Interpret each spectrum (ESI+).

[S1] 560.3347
+ (<5%): 125.0008 [C2H6O4P+], 542.3257, 427.3021, 131.0846
++ (5-20%): 185.0774, 86.0973 [C5H12N+]
+++ (>20%): 184.0737 [C5H15NO4P+], 104.1072 [C5H14NO+], 560.3321 [C28H51NO8P+ (precursor)]
Ion C28H51NO8P+, likely [M+H]+ of C28H50NO8P; structure open. Retention 5.6 min.

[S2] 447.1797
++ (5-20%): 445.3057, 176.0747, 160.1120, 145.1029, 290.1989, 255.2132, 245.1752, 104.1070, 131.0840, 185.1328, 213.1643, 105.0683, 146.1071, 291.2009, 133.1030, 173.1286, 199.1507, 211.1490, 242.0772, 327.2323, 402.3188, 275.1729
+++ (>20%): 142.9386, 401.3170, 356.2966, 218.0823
By mass alone: 173.1286 C8H17N2O2+, 160.1120 C11H14N+, 104.1070 C5H14NO+. Retention 5.7 min.

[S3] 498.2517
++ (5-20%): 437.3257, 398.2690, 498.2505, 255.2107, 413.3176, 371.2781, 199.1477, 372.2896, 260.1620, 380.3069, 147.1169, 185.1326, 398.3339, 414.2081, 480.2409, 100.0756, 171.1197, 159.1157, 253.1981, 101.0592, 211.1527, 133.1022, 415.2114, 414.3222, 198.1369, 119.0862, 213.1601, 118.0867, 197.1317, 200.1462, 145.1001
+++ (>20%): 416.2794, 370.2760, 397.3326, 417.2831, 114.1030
By mass alone: 147.1169 C11H15+, 119.0862 C9H11+, 118.0867 C5H12NO2+, 114.1030 C5H12N3+, 100.0756 C5H10NO+. Retention 5.6 min.

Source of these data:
Source: Kyphosus
MS platform: maXis
Sample: method: polar C18, ESI positive, DDA, maXis HD; gut section: hindgut 3; extract: 50% MeOH/H2O; material: gut digesta
Dataset: Fishgut Samples from Kona June 2019
Keywords: fish, gut, GI tract, pyloric caecum, stomach
